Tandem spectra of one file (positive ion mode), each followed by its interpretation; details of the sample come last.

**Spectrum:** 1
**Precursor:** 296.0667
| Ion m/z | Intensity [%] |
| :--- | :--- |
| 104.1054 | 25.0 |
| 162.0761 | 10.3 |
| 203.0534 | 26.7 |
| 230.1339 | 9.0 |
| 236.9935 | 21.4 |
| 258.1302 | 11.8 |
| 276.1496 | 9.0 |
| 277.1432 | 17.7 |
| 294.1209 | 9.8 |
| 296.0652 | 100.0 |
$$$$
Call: Composition C8H20KNO6P+; not identified further. This scan alone may not settle the call. RT 0.3 min.

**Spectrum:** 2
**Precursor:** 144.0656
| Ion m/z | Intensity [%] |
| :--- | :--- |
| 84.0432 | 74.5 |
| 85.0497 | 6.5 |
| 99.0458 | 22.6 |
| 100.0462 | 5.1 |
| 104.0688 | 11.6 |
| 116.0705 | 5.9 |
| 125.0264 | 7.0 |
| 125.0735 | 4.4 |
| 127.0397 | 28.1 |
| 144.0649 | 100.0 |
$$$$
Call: Composition C6H10NO3+; not identified further. This scan alone may not settle the call. RT 1.0 min.

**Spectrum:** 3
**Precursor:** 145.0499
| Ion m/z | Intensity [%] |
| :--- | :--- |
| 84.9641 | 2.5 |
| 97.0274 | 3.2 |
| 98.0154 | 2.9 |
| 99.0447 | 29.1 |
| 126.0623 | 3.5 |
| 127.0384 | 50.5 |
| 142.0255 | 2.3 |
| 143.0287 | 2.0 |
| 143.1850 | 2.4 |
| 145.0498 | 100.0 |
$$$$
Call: Composition C6H9O4+; not identified further. This scan alone may not settle the call. RT 0.4 min.
Fragment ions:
97.0274: C5H5O2+ (loss of CH4O2)
99.0447: C5H7O2+ (loss of CH2O2)
127.0384: C6H7O3+ (loss of H2O)
145.0498: C6H9O4+ precursor

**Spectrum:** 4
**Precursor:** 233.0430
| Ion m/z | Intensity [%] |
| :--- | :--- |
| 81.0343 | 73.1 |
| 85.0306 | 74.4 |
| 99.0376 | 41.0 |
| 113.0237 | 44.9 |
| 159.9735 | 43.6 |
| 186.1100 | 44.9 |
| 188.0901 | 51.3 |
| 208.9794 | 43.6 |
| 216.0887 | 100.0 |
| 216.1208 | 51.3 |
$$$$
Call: By mass alone: 113.0237 C5H5O3+, 81.0343 C5H5O+. RT 0.4 min.

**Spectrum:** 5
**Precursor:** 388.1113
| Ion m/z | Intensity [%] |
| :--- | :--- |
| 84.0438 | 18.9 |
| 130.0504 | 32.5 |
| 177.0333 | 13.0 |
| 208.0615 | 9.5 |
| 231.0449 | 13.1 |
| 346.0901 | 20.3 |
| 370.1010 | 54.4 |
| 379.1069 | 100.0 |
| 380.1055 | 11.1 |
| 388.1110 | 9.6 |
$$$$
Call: Precursor loses H2O to 370.1010. By mass alone: 130.0504 C5H8NO3+. RT 0.7 min.

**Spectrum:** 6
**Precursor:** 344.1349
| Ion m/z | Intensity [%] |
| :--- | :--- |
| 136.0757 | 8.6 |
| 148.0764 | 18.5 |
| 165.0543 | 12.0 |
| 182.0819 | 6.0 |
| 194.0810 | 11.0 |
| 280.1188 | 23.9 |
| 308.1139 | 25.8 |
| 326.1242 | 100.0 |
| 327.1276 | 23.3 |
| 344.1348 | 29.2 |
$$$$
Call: Likely N-Fructosyl tyrosine, O=C(O)C(Cc1ccc(O)cc1)NCC1(O)OC(CO)C(O)C1O or a close isomer (C15H21NO8, [M+H]+). Likely class: Carboxylic acids and derivatives. RT 0.7 min.
Fragment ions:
136.0757: C8H10NO+
148.0764: C9H10NO+
165.0543: C9H9O3+
182.0819: C9H12NO3+
194.0810: C10H12NO3+
280.1188: C14H18NO5+ (loss of CH2O2 + H2O)
308.1139: C15H18NO6+ (loss of 2 H2O)
326.1242: C15H20NO7+ (loss of H2O)
344.1348: C15H22NO8+ precursor
Candidates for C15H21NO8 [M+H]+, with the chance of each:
N-(1-deoxy-fructopyranos-1-yl)-tyrosine betaine, O=C(O)C(Cc1ccc(O)cc1)NCC1(O)OCC(O)C(O)C1O, p=18%
N-Fructosyl tyrosine, O=C(O)C(Cc1ccc(O)cc1)NCC1(O)OC(CO)C(O)C1O, p=17%
O=C(O)C(Cc1ccc(O)cc1)NCC(=O)C(O)C(O)C(O)CO, p=3%
other, p=62%

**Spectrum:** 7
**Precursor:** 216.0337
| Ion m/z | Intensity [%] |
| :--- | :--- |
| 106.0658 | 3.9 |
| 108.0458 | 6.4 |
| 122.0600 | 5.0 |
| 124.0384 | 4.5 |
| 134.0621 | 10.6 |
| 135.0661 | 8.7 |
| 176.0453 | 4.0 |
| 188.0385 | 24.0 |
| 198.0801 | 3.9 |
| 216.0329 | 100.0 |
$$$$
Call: Composition C8H10NO4S+; not identified further. This scan alone may not settle the call. RT 1.0 min.

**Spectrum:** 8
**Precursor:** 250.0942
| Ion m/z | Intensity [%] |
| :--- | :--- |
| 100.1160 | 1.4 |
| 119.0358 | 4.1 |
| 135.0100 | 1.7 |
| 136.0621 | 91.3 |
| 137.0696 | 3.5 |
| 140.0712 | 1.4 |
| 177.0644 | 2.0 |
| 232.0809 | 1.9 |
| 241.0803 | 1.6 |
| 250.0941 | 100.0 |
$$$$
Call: Composition C10H12N5O3+; not identified further. RT 1.1 min.
Fragment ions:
119.0358: C5H3N4+
136.0621: C5H6N5+
250.0941: C10H12N5O3+ precursor
Candidates, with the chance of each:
Adenosine, Nc1ncnc2c1ncn2C1OC(CO)C(O)C1O as [M+H-H2O]+, p=30%
Nc1ncnc2c1ncn2C1OC(CO)=CC1O as [M+H]+, p=7%
5-(6-aminopurin-9-yl)-3-hydroxyoxolane-2-carbaldehyde, Nc1ncnc2c1ncn2C1CC(O)C(C=O)O1 as [M+H]+, p=5%
other, p=58%

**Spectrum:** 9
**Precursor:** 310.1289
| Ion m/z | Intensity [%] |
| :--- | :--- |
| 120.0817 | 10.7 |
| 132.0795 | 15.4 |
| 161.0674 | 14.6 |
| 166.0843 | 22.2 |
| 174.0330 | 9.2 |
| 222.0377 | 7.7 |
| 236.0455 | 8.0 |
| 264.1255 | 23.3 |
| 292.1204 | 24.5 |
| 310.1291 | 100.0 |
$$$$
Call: Ion formula probably C15H20NO6+. RT 0.8 min.
Fragment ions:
120.0817: C8H10N+
264.1255: C14H18NO4+ (loss of CH2O2)
292.1204: C15H18NO5+ (loss of H2O)
310.1291: C15H20NO6+ precursor

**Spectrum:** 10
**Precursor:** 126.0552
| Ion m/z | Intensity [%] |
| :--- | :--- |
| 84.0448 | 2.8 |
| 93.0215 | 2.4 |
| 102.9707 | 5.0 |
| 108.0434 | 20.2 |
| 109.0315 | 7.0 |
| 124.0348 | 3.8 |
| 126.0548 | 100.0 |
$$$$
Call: Likely formula C6H7NO2 ([M+H]+, ion C6H8NO2+). RT 1.1 min.
Fragment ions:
84.0448: C4H6NO+ (loss of C2H2O)
93.0215: C5H3NO+•
108.0434: C6H6NO+ (loss of H2O)
126.0548: C6H8NO2+ precursor
Candidates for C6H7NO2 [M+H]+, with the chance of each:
4-Aminocatechol, Nc1ccc(O)c(O)c1, p=14%
1,4-dihydroazepine-5,7-dione, O=C1CC=CNC(=O)C1, p=4%
other, p=82%

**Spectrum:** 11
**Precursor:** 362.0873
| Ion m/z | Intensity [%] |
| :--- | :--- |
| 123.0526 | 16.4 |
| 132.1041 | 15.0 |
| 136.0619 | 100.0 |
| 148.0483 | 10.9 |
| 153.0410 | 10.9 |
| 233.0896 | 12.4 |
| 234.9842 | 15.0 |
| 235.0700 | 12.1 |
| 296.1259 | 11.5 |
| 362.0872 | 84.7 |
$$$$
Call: Likely formula C11H16N5O7P ([M+H]+, ion C11H17N5O7P+). This scan alone may not settle the call. RT 0.5 min.
Fragment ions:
153.0410: C5H5N4O2+
362.0872: C11H17N5O7P+ precursor
Candidates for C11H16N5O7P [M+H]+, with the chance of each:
COP(=O)(O)OCC1OC(n2cnc3c(N)ncnc32)C(O)C1O, p=13%
other, p=87%

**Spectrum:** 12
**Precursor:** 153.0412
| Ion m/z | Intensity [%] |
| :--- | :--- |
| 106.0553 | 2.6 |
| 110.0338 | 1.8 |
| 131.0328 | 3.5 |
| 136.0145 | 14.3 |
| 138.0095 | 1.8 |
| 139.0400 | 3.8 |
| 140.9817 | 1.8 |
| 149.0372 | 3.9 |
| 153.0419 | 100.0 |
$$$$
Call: [M+H]+ of C5H4N4O2; best candidate, uncertain: Oxypurinol, O=c1nc2[nH][nH]cc-2c(=O)[nH]1. RT 1.0 min.

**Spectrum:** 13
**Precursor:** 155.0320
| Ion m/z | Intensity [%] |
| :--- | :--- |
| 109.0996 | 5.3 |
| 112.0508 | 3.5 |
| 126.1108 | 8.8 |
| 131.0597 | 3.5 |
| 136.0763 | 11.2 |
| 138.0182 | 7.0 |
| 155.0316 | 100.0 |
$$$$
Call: Composition C5H8NaO4+; not identified further. Another ion of the same compound would help confirm this. RT 1.2 min.

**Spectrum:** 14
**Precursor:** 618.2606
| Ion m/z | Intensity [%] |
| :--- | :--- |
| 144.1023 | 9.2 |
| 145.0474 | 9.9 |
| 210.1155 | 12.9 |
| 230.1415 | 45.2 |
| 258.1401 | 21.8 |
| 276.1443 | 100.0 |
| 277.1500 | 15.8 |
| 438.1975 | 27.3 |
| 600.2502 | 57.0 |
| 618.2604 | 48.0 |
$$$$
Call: Likely formula C24H43NO17 ([M+H]+, ion C24H44NO17+). RT 0.8 min.
Fragment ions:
144.1023: C7H14NO2+
258.1401: C20H18+•
276.1443: C12H22NO6+
438.1975: C18H32NO11+
600.2502: C24H42NO16+ (loss of H2O)
618.2604: C24H44NO17+ precursor

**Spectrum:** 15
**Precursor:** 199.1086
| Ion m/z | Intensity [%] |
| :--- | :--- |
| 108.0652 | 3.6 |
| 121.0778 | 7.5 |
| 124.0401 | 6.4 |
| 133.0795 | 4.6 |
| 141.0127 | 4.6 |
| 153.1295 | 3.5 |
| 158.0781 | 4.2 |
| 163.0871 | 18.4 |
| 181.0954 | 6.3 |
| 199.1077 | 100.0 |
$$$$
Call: Ion formula probably C9H15N2O3+. RT 1.0 min.

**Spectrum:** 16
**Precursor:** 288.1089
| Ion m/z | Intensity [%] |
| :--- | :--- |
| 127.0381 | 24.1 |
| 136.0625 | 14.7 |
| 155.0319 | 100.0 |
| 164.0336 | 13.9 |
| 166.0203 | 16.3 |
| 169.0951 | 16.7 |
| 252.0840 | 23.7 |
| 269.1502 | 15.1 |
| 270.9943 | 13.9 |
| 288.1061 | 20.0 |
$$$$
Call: Unassigned. RT 1.1 min.

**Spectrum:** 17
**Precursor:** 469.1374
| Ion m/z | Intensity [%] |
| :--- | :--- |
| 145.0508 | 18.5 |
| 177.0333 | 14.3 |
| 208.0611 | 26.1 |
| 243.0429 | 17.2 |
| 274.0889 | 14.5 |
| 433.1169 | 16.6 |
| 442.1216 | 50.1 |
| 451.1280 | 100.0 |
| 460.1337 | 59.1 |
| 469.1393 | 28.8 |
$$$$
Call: Precursor loses H2O to 451.1280, 2 H2O to 433.1169. RT 0.7 min.

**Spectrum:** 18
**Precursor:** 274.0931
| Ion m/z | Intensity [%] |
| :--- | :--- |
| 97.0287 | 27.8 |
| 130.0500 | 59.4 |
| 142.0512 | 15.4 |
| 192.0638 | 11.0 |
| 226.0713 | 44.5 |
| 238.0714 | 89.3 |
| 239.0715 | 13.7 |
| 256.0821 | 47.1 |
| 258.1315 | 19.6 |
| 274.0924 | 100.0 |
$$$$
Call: Ion formula probably C11H16NO7+. RT 0.6 min.
Fragment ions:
97.0287: C5H5O2+
130.0500: C5H8NO3+
142.0512: C6H8NO3+
226.0713: C10H12NO5+ (loss of CH4O2)
238.0714: C11H12NO5+ (loss of 2 H2O)
256.0821: C11H14NO6+ (loss of H2O)
274.0924: C11H16NO7+ precursor

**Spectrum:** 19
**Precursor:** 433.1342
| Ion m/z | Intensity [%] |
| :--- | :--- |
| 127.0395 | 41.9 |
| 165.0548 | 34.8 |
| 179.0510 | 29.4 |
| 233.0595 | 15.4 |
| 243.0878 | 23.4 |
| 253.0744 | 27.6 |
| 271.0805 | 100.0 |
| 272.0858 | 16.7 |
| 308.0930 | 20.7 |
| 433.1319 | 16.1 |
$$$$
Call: Likely formula C18H24O12 ([M+H]+, ion C18H25O12+). RT 1.2 min.
Fragment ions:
127.0395: C6H7O3+
165.0548: C9H9O3+
233.0595: C16H9O2+
243.0878: C11H15O6+
271.0805: C12H15O7+
433.1319: C18H25O12+ precursor

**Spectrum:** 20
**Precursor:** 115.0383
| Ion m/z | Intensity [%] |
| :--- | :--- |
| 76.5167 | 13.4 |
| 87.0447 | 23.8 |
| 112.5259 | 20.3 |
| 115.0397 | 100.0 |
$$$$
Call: Ion formula probably C5H7O3+. Another ion of the same compound would help confirm this. RT 1.1 min.

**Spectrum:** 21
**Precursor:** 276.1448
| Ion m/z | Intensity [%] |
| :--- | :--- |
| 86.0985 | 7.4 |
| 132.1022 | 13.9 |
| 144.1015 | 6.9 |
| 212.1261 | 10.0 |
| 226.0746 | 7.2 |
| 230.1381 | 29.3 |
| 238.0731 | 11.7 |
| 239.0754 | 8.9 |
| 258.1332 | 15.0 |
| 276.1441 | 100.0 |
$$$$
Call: Likely formula C12H21NO6 ([M+H]+, ion C12H22NO6+). Likely class: Carboxylic acids and derivatives. RT 0.5 min.
Fragment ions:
132.1022: C6H14NO2+
144.1015: C7H14NO2+
230.1381: C11H20NO4+ (loss of CH2O2)
258.1332: C12H20NO5+ (loss of H2O)
276.1441: C12H22NO6+ precursor

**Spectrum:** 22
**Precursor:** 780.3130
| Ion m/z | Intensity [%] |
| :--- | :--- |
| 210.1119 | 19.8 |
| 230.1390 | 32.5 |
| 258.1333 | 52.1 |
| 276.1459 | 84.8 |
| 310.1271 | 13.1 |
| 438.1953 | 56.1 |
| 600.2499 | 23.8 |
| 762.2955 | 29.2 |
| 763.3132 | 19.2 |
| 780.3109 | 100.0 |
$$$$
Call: Likely formula C30H53NO22 ([M+H]+, ion C30H54NO22+). Likely class: Organooxygen compounds. This scan alone may not settle the call. RT 0.8 min.
Fragment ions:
210.1119: C11H16NO3+
230.1390: C11H20NO4+
258.1333: C12H20NO5+
276.1459: C12H22NO6+
310.1271: C15H20NO6+
438.1953: C18H32NO11+
600.2499: C24H42NO16+
763.3132: C30H53NO21+•
780.3109: C30H54NO22+ precursor

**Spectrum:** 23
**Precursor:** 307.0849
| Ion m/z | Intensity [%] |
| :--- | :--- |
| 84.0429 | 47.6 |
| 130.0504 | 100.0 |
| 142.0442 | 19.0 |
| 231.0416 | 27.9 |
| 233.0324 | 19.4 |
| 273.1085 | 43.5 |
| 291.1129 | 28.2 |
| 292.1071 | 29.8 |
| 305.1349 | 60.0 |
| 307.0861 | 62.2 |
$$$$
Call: No annotation. RT 0.5 min.

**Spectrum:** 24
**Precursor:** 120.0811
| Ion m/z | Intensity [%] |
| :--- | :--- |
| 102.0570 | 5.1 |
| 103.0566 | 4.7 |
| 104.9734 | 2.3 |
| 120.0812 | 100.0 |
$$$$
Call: Ion formula probably C8H10N+. Possibly formed in the source. RT 0.5 min.

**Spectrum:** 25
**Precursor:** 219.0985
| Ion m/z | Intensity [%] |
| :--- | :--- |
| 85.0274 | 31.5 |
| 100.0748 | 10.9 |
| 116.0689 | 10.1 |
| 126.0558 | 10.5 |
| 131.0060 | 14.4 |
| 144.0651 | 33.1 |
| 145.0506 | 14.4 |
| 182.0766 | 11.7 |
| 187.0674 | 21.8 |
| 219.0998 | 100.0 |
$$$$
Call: By mass alone: 126.0558 C6H8NO2+. RT 0.6 min.

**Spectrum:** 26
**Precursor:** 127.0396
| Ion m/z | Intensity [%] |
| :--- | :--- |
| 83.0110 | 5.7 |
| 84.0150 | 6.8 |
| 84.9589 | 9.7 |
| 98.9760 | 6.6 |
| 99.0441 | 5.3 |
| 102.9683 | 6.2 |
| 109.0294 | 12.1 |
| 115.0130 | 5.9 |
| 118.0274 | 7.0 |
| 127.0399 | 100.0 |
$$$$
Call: Ion formula probably C6H7O3+. RT 0.9 min.

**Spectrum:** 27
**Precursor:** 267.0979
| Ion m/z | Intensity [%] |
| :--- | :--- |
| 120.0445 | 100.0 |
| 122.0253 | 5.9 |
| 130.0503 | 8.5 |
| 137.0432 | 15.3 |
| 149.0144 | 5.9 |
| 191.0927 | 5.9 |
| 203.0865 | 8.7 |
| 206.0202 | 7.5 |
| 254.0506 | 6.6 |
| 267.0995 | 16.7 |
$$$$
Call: Likely formula C12H14N2O5 ([M+H]+, ion C12H15N2O5+). Likely class: Carboxylic acids and derivatives. RT 1.1 min.
Fragment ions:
120.0445: C7H6NO+
130.0503: C5H8NO3+
267.0995: C12H15N2O5+ precursor
Candidates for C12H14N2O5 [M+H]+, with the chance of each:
Aminobenzoyl-glutamate, Nc1ccc(C(=O)NC(CCC(=O)O)C(=O)O)cc1, p=34%
other, p=66%

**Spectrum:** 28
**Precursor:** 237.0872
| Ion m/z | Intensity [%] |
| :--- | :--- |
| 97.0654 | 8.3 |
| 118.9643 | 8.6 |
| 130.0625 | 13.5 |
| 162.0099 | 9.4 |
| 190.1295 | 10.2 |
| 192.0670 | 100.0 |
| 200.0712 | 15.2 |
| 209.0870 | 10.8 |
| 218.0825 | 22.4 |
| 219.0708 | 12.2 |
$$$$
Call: Ion formula probably C11H13N2O4+. RT 1.0 min.
Fragment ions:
97.0654: C6H9O+
192.0670: C10H10NO3+ (loss of CH3NO)

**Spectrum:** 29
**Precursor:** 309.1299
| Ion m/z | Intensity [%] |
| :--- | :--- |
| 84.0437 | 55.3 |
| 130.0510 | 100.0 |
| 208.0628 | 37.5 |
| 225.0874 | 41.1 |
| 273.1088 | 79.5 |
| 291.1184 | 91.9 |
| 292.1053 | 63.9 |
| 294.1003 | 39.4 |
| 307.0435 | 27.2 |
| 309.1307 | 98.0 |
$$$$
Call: Tentatively NC(=O)CCC(NCC(=O)C(O)C(O)C(O)CO)C(=O)O or a related isomer (C11H20N2O8, [M+H]+). Likely class: Carboxylic acids and derivatives. RT 0.4 min.
Fragment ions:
84.0437: C4H6NO+
130.0510: C5H8NO3+
225.0874: C10H13N2O4+ (loss of CH8O4)
273.1088: C11H17N2O6+ (loss of 2 H2O)
291.1184: C11H19N2O7+ (loss of H2O)
292.1053: C11H18NO8+ (loss of NH3)
309.1307: C11H21N2O8+ precursor
Candidates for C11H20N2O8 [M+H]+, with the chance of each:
NC(=O)CCC(NCC(=O)C(O)C(O)C(O)CO)C(=O)O, p=38%
other, p=62%

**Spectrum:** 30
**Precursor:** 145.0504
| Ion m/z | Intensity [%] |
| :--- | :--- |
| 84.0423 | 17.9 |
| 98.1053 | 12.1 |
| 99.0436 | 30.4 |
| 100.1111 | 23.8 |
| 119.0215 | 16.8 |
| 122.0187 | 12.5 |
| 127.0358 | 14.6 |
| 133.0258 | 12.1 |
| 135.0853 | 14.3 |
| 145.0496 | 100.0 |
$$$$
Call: Ion formula probably C6H9O4+. RT 1.2 min.

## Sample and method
Organism: Mus musculus
Mass spectrometer: maXis
Preparation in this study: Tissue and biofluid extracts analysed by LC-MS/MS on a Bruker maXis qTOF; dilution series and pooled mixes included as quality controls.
This injection: material: liver; treatment: saline, no Streptococcus
Study: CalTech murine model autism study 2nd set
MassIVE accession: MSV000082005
